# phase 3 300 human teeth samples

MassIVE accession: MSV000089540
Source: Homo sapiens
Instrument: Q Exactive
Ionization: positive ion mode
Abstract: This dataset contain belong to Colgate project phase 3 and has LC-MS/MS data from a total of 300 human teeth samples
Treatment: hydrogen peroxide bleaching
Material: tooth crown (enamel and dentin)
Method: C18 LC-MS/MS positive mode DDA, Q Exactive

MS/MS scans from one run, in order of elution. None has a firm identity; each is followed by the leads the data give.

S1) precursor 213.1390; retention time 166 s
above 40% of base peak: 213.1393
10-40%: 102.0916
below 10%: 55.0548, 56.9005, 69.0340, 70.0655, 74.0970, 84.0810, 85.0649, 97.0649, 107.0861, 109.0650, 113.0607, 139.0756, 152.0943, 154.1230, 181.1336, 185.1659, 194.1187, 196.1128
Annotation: Composition C14H17N2+; not identified further. A better scan would help confirm this.

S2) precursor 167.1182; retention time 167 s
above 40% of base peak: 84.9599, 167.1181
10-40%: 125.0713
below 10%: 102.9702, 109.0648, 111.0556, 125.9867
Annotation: Composition C9H15N2O+; not identified further.

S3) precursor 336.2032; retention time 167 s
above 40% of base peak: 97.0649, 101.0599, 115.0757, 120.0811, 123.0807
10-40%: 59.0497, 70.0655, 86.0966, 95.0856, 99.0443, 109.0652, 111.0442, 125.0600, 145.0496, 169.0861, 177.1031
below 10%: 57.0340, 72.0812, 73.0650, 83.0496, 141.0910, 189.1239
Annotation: Composition C15H30NO7+; not identified further. A better scan would help confirm this. Confidence 0.91.
Annotated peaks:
57.0340 = C3H5O+
59.0497 = C3H7O+
73.0650 = C4H9O+
83.0496 = C5H7O+
95.0856 = C7H11+
97.0649 = C6H9O+
99.0443 = C5H7O2+
101.0599 = C5H9O2+
109.0652 = C7H9O+
111.0442 = C6H7O2+
115.0757 = C6H11O2+
123.0807 = C8H11O+
125.0600 = C7H9O2+
141.0910 = C8H13O2+
145.0496 = C6H9O4+
169.0861 = C9H13O3+

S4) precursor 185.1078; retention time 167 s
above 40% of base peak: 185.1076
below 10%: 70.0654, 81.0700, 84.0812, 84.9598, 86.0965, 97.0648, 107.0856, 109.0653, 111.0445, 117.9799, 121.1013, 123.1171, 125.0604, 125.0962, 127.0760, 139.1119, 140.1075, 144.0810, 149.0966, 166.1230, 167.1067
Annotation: By mass alone: 144.0810 C10H10N+, 123.1171 C9H15+, 121.1013 C9H13+, 107.0856 C8H11+, 81.0700 C6H9+.

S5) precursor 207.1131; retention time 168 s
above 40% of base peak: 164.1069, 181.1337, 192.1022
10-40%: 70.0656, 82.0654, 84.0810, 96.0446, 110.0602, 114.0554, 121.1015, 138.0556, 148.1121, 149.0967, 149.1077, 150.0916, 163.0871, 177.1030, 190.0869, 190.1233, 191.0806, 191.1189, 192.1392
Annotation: Best ion formula, uncertain: C11H15N2O2+. Confidence 0.75.
Annotated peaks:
70.0656 = C4H8N+
82.0654 = C5H8N+
84.0810 = C5H10N+
96.0446 = C5H6NO+
110.0602 = C6H8NO+ (C5H7NO lost)
114.0554 = C5H8NO2+ (C6H7N lost)
121.1015 = C9H13+ (C2H2N2O2 lost)
138.0556 = C7H8NO2+ (C4H7N lost)
148.1121 = C10H14N+ (CHNO2 lost)
149.0967 = C10H13O+ (CH2N2O lost)
149.1077 = C9H13N2+ (C2H2O2 lost)
150.0916 = C9H12NO+ (C2H3NO lost)
163.0871 = C9H11N2O+ (C2H4O lost)
164.1069 = C10H14NO+ (HNCO lost)
177.1030 = C10H13N2O+ (CH2O lost)
190.0869 = C11H12NO2+ (NH3 lost)

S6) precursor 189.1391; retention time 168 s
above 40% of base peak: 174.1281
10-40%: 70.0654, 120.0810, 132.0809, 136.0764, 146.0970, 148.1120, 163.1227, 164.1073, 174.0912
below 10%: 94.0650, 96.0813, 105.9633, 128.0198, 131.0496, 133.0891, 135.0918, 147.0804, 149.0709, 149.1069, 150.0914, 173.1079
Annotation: Best ion formula, uncertain: C12H17N2+.

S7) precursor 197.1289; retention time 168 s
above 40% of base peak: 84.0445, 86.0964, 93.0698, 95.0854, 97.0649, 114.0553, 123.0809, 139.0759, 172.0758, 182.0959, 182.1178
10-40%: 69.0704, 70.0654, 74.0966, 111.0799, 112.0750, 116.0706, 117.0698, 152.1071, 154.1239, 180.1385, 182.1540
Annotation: Best ion formula, uncertain: C10H17N2O2+. Confidence 0.88.
Annotated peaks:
69.0704 = C5H9+
70.0654 = C4H8N+
74.0966 = C4H12N+
84.0445 = C4H6NO+
86.0964 = C5H12N+
93.0698 = C7H9+
95.0854 = C7H11+
97.0649 = C6H9O+
111.0799 = C7H11O+ (C3H6N2O lost)
112.0750 = C6H10NO+ (C4H7NO lost)
114.0553 = C5H8NO2+ (C5H9N lost)
116.0706 = C5H10NO2+ (C5H7N lost)
117.0698 = C9H9+ (CH8N2O2 lost)
123.0809 = C8H11O+ (C2H6N2O lost)
139.0759 = C8H11O2+ (C2H6N2 lost)
152.1071 = C9H14NO+ (CH3NO lost)
154.1239 = C9H16NO+ (HNCO lost)

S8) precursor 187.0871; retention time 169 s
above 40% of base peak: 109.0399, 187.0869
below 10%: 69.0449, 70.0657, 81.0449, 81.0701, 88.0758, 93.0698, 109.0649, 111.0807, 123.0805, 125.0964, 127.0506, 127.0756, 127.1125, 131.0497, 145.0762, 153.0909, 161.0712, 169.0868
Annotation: Likely formula C11H10N2O ([M+H]+, ion C11H11N2O+). Confidence 0.76.
Annotated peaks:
69.0449 = C3H5N2+
81.0449 = C4H5N2+
109.0399 = C5H5N2O+ (C6H6 lost)
109.0649 = C7H9O+ (C4H2N2 lost)
145.0762 = C9H9N2+ (C2H2O lost)
161.0712 = C9H9N2O+ (C2H2 lost)
187.0869 = precursor

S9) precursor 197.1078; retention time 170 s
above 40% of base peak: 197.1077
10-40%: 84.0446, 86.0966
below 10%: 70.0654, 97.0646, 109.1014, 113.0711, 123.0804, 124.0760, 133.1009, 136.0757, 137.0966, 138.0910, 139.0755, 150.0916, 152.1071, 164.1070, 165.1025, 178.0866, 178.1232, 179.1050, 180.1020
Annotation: Best ion formula, uncertain: C13H13N2+. Another ion of the same compound would help confirm this.

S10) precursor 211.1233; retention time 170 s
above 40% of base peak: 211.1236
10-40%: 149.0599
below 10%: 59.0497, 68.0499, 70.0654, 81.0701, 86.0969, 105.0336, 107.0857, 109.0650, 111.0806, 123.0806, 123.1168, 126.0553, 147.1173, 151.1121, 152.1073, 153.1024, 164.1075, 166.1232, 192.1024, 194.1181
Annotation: Best ion formula, uncertain: C14H15N2+. Another ion of the same compound would help confirm this.

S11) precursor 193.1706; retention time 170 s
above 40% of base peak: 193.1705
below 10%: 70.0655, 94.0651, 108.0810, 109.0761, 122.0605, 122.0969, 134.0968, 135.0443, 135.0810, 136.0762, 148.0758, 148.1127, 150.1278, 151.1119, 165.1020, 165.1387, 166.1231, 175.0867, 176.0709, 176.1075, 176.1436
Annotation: Composition C12H21N2+; not identified further. A better scan would help confirm this.

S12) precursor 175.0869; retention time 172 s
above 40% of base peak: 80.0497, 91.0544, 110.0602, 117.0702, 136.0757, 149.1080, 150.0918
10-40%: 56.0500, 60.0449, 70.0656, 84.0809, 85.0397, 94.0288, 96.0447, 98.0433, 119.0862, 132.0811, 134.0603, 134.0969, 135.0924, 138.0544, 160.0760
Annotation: Best ion formula, uncertain: C10H11N2O+. Confidence 0.68.
Annotated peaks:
56.0500 = C3H6N+
60.0449 = C2H6NO+
70.0656 = C4H8N+
80.0497 = C5H6N+ (C5H5NO lost)
85.0397 = C3H5N2O+ (C7H6 lost)
91.0544 = C7H7+ (C3H4N2O lost)
94.0288 = C5H4NO+ (C5H7N lost)
96.0447 = C5H6NO+ (C5H5N lost)
110.0602 = C6H8NO+ (C4H3N lost)
117.0702 = C9H9+ (CH2N2O lost)
119.0862 = C9H11+ (CN2O lost)
132.0811 = C9H10N+ (HNCO lost)
134.0603 = C8H8NO+ (C2H3N lost)
136.0757 = C8H10NO+ (C2HN lost)

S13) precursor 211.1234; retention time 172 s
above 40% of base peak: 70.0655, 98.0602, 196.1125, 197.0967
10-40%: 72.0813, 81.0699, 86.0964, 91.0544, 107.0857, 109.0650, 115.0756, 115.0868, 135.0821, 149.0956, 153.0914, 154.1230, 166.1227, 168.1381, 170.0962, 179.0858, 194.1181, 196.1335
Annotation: Best ion formula, uncertain: C14H15N2+. Another ion of the same compound would help confirm this. Some main peaks are unassigned, so the spectrum may be mixed.

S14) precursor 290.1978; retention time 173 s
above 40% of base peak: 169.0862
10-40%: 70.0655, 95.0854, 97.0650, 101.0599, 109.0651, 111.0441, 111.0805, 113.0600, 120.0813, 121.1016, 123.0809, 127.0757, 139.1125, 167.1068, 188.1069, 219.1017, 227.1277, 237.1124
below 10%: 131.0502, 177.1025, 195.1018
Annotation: Composition C14H28NO5+; not identified further. Confidence 0.95.
Annotated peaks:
95.0854 = C7H11+
97.0650 = C6H9O+
101.0599 = C5H9O2+
109.0651 = C7H9O+
111.0441 = C6H7O2+
111.0805 = C7H11O+
113.0600 = C6H9O2+
121.1016 = C9H13+
123.0809 = C8H11O+
127.0757 = C7H11O2+
131.0502 = C9H7O+
139.1125 = C9H15O+
188.1069 = C12H14NO+
195.1018 = C11H15O3+ (C3H13NO2 lost)
227.1277 = C12H19O4+ (C2H9NO lost)

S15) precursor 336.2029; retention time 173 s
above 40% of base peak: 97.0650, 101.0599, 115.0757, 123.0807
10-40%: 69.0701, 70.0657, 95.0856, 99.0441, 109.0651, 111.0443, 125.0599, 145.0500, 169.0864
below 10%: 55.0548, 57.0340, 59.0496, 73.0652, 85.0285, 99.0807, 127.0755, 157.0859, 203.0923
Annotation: Likely formula C15H26O7 ([M+NH4]+, ion C15H30NO7+). Confidence 0.88.
Annotated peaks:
55.0548 = C4H7+
57.0340 = C3H5O+
59.0496 = C3H7O+
69.0701 = C5H9+
73.0652 = C4H9O+
85.0285 = C4H5O2+
95.0856 = C7H11+
97.0650 = C6H9O+
99.0441 = C5H7O2+
99.0807 = C6H11O+
101.0599 = C5H9O2+
109.0651 = C7H9O+
111.0443 = C6H7O2+
115.0757 = C6H11O2+
123.0807 = C8H11O+
125.0599 = C7H9O2+
127.0755 = C7H11O2+
145.0500 = C6H9O4+
157.0859 = C8H13O3+
169.0864 = C9H13O3+
203.0923 = C9H15O5+

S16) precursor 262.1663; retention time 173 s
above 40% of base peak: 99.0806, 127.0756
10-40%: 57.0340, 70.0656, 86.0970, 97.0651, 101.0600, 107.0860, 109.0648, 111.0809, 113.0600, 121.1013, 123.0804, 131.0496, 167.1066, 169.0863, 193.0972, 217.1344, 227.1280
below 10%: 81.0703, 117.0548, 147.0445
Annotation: By mass alone: 127.0756 C7H11O2+, 117.0548 C5H9O3+, 113.0600 C6H9O2+, 111.0809 C7H11O+, 101.0600 C5H9O2+, 99.0806 C6H11O+, 97.0651 C6H9O+, 86.0970 C5H12N+, 81.0703 C6H9+, 70.0656 C4H8N+, 57.0340 C3H5O+.

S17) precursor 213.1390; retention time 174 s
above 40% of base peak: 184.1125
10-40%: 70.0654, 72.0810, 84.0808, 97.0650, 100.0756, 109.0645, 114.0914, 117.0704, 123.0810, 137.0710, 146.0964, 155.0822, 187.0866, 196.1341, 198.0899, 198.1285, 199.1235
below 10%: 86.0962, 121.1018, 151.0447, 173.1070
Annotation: Best ion formula, uncertain: C14H17N2+. Another ion of the same compound would help confirm this. Confidence 0.75.
Annotated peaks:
70.0654 = C4H8N+
72.0810 = C4H10N+
84.0808 = C5H10N+
86.0962 = C5H12N+
117.0704 = C9H9+ (C5H8N2 lost)
121.1018 = C9H13+ (C5H4N2 lost)
146.0964 = C10H12N+ (C4H5N lost)
173.1070 = C11H13N2+ (C3H4 lost)
184.1125 = C13H14N+ (CH3N lost)
199.1235 = C13H15N2+ (CH2 lost)

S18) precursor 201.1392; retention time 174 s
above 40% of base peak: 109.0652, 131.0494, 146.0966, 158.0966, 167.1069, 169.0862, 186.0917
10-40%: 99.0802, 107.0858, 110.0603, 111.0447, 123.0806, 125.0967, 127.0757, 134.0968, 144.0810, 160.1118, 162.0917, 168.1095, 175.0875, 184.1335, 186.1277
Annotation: Best ion formula, uncertain: C13H17N2+. A better scan would help confirm this. Some main peaks are unassigned, so the spectrum may be mixed.

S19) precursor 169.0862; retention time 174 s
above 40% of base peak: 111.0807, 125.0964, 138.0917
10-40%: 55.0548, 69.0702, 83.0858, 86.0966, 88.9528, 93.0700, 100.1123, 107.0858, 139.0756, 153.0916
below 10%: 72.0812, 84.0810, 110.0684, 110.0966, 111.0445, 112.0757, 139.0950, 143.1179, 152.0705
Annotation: Mass differences fit CH2O to 139.0756, CO2 to 125.0964, C3H2O3 to 83.0858. By mass alone: 153.0916 C9H13O2+, 125.0964 C8H13O+, 112.0757 C6H10NO+, 111.0807 C7H11O+, 111.0445 C6H7O2+, 107.0858 C8H11+, 93.0700 C7H9+, 83.0858 C6H11+, 69.0702 C5H9+, 55.0548 C4H7+.

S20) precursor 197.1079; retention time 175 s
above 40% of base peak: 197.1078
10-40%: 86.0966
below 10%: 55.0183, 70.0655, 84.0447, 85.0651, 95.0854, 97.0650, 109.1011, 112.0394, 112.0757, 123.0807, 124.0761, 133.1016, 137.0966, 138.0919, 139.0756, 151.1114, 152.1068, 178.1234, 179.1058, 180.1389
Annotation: Best ion formula, uncertain: C13H13N2+. Another ion of the same compound would help confirm this.

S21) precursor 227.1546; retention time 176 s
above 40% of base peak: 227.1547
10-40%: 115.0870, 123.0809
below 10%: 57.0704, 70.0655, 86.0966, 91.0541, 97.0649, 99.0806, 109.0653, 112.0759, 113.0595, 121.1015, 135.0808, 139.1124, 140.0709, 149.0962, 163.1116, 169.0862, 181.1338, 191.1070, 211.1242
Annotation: Best ion formula, uncertain: C15H19N2+. A better scan would help confirm this.

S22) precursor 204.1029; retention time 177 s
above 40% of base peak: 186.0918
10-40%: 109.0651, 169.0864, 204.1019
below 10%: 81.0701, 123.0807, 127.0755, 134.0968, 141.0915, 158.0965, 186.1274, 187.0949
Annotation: Likely formula C12H13NO2 ([M+H]+, ion C12H14NO2+). Confidence 0.76.
Chance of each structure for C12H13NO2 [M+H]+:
3-[(phenylamino)methylidene]pentane-2,4-dione, CC(=O)C(=CNc1ccccc1)C(C)=O (0.25)
none of these (0.75)
Annotated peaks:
109.0651 = C7H9O+ (C5H5NO lost)
123.0807 = C8H11O+ (C4H3NO lost)
127.0755 = C7H11O2+ (C5H3N lost)
134.0968 = C9H12N+ (C3H2O2 lost)
158.0965 = C11H12N+ (CH2O2 lost)
186.0918 = C12H12NO+ (H2O lost)
204.1019 = precursor
